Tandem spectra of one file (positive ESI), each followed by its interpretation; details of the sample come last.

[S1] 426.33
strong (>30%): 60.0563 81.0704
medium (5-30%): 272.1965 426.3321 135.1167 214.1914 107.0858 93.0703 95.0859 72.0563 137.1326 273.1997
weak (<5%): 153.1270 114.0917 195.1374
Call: Fragments with one fitting formula: 137.1326 C10H17+, 107.0858 C8H11+, 95.0859 C7H11+, 93.0703 C7H9+, 81.0704 C6H9+. Formula: undetermined. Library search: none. Observed at 186 s.

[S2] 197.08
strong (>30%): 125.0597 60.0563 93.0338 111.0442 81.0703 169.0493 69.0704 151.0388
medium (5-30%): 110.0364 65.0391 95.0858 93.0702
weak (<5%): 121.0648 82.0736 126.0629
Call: Fragments with one fitting formula: 125.0597 C7H9O2+, 111.0442 C6H7O2+, 95.0858 C7H11+, 93.0702 C7H9+, 93.0338 C6H5O+, 81.0703 C6H9+, 69.0704 C5H9+, 65.0391 C5H5+. Formula: undetermined. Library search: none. Observed at 190 s.

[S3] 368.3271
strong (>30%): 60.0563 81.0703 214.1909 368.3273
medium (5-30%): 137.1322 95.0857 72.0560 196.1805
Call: Fragments with one fitting formula: 137.1322 C10H17+, 95.0857 C7H11+, 81.0703 C6H9+, 72.0560 C2H6N3+. Formula: undetermined. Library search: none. Observed at 193 s.

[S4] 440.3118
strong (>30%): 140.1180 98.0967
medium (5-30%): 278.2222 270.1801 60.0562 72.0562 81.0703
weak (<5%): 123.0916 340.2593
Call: Fragments with one fitting formula: 140.1180 C7H14N3+, 98.0967 C6H12N+, 81.0703 C6H9+. Formula: undetermined. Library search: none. Observed at 193 s.

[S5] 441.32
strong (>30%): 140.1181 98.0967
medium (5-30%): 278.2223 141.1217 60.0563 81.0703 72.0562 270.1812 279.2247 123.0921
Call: Fragments with one fitting formula: 140.1181 C7H14N3+, 123.0921 C7H11N2+, 98.0967 C6H12N+, 81.0703 C6H9+. Formula: undetermined. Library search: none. Observed at 194 s.

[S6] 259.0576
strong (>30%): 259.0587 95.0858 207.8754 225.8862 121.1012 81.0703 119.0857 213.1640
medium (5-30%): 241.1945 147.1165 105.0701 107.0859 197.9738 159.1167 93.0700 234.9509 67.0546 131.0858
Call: Fragments with one fitting formula: 131.0858 C10H11+, 119.0857 C9H11+, 107.0859 C8H11+, 105.0701 C8H9+, 93.0700 C7H9+, 81.0703 C6H9+, 67.0546 C5H7+. Formula: undetermined. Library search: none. Observed at 196 s.

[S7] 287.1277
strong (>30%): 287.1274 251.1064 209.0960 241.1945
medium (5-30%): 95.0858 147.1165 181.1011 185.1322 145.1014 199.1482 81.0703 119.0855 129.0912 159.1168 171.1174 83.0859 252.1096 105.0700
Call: Fragments with one fitting formula: 171.1174 C13H15+, 129.0912 C7H13O2+, 119.0855 C9H11+, 105.0700 C8H9+, 95.0858 C7H11+, 83.0859 C6H11+, 81.0703 C6H9+. Formula: undetermined. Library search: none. Observed at 197 s.

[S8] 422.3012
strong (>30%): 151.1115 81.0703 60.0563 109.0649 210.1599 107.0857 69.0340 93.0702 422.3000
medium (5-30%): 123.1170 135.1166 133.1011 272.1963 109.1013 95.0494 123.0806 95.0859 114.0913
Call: Fragments with one fitting formula: 123.0806 C8H11O+, 114.0913 C6H12NO+, 109.1013 C8H13+, 109.0649 C7H9O+, 107.0857 C8H11+, 95.0859 C7H11+, 95.0494 C6H7O+, 93.0702 C7H9+, 81.0703 C6H9+, 69.0340 C4H5O+. Formula: undetermined. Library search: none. Observed at 197 s.

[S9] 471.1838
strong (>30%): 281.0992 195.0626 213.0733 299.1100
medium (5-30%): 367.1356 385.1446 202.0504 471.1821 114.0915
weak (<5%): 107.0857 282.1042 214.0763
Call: Fragments with one fitting formula: 114.0915 C6H12NO+. Formula: undetermined. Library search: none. Observed at 204 s.

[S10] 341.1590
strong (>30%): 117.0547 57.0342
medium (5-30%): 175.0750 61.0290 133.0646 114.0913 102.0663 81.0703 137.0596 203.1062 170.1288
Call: Fragments with one fitting formula: 170.1288 C8H16N3O+, 117.0547 C5H9O3+, 114.0913 C6H12NO+, 102.0663 C3H8N3O+, 81.0703 C6H9+, 61.0290 C2H5O2+, 57.0342 C3H5O+. Formula: undetermined. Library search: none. Observed at 206 s.

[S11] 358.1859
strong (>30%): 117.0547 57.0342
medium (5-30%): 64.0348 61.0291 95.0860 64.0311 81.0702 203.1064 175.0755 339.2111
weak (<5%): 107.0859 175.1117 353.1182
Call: Fragments with one fitting formula: 117.0547 C5H9O3+, 95.0860 C7H11+, 81.0702 C6H9+, 61.0291 C2H5O2+, 57.0342 C3H5O+. Formula: undetermined. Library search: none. Observed at 207 s.

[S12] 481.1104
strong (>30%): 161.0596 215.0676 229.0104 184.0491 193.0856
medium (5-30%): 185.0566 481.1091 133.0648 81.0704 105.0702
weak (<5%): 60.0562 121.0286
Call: Fragments with one fitting formula: 105.0702 C8H9+, 81.0704 C6H9+. Formula: undetermined. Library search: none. Observed at 210 s.

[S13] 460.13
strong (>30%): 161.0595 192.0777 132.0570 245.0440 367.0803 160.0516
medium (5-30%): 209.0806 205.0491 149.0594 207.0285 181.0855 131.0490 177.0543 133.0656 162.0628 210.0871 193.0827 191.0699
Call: Tentative composition C23H23O10+. The selected precursor is its M+1 isotope peak. Estimated probability 0.68. Observed at 211 s.

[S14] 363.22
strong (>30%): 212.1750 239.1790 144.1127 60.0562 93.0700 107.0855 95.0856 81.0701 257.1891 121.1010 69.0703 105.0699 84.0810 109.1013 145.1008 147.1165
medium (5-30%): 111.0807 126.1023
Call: Fragments with one fitting formula: 126.1023 C6H12N3+, 111.0807 C7H11O+, 109.1013 C8H13+, 107.0855 C8H11+, 105.0699 C8H9+, 95.0856 C7H11+, 93.0700 C7H9+, 84.0810 C5H10N+, 81.0701 C6H9+, 69.0703 C5H9+. Commonly read as 84.0810 (lysine or pipecolate immonium), though other structures fit. Formula: undetermined. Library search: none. Observed at 213 s.

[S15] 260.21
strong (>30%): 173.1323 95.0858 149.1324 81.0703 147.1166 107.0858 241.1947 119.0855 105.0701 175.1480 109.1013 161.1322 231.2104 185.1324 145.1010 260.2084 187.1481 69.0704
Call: Fragments with one fitting formula: 173.1323 C13H17+, 109.1013 C8H13+, 107.0858 C8H11+, 95.0858 C7H11+, 81.0703 C6H9+, 69.0704 C5H9+. Formula: undetermined. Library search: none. Observed at 215 s.

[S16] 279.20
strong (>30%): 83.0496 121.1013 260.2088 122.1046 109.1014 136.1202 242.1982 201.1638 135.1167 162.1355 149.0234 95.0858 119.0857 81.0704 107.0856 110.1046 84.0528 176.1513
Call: Formula: undetermined. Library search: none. Observed at 217 s.

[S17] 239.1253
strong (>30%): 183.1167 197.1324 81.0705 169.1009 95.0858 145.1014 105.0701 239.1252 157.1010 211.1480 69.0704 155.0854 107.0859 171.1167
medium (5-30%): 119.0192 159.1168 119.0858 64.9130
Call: Fragments with one fitting formula: 95.0858 C7H11+, 81.0705 C6H9+, 69.0704 C5H9+. Formula: undetermined. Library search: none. Observed at 223 s.

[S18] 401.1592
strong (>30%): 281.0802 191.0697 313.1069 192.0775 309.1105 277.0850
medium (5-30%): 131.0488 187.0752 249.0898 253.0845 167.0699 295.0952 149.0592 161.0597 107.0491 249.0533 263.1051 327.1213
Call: Fragments with one fitting formula: 107.0491 C7H7O+. Formula: undetermined. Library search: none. Observed at 225 s.

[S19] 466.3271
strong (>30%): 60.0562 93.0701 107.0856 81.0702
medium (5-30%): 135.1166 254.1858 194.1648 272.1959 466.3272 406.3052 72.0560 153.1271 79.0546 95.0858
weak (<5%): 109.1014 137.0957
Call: Fragments with one fitting formula: 107.0856 C8H11+, 95.0858 C7H11+, 93.0701 C7H9+, 81.0702 C6H9+, 79.0546 C6H7+, 72.0560 C2H6N3+. Formula: undetermined. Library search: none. Observed at 226 s.

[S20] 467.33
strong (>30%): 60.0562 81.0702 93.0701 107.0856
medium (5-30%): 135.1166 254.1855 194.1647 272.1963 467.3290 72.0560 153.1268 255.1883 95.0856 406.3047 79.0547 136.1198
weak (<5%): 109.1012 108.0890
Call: Fragments with one fitting formula: 107.0856 C8H11+, 95.0856 C7H11+, 93.0701 C7H9+, 81.0702 C6H9+, 79.0547 C6H7+, 72.0560 C2H6N3+. Formula: undetermined. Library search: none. Observed at 226 s.

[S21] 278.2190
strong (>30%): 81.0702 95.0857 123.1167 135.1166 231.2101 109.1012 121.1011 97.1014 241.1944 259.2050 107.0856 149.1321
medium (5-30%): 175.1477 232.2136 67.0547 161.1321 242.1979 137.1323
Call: Tentative composition C18H29O2+. The selected precursor is its M+1 isotope peak. Estimated probability 0.80. Observed at 228 s.

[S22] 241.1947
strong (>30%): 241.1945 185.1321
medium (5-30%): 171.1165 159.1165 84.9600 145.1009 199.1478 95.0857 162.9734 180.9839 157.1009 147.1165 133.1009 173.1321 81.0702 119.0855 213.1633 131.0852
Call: Fragments with one fitting formula: 171.1165 C13H15+, 157.1009 C12H13+, 131.0852 C10H11+, 119.0855 C9H11+, 95.0857 C7H11+, 81.0702 C6H9+. Formula: undetermined. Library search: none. Observed at 228 s.

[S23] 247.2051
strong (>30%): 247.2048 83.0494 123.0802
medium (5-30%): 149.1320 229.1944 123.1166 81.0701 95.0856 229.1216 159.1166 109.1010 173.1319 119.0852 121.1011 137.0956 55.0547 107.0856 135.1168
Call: Fragments with one fitting formula: 119.0852 C9H11+, 109.1010 C8H13+, 107.0856 C8H11+, 95.0856 C7H11+, 83.0494 C5H7O+, 81.0701 C6H9+, 55.0547 C4H7+. Formula: undetermined. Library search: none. Observed at 229 s.

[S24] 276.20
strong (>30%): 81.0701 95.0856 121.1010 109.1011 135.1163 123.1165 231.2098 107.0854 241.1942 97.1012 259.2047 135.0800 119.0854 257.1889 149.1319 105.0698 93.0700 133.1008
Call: Fragments with one fitting formula: 97.1012 C7H13+. Formula: undetermined. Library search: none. Observed at 229 s.

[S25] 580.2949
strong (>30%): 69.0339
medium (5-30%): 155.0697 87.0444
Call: Fragments with one fitting formula: 87.0444 C4H7O2+, 69.0339 C4H5O+. Formula: undetermined. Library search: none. Observed at 229 s.

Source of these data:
Organism or sample type: Euphorbiaceae
Mass spectrometer: Q-Exactive Plus
Preparation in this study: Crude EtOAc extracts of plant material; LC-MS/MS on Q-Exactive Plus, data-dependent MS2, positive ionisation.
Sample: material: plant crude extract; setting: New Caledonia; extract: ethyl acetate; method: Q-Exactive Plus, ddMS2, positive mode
Dataset: New Caledonian Euphorbiaceae part2
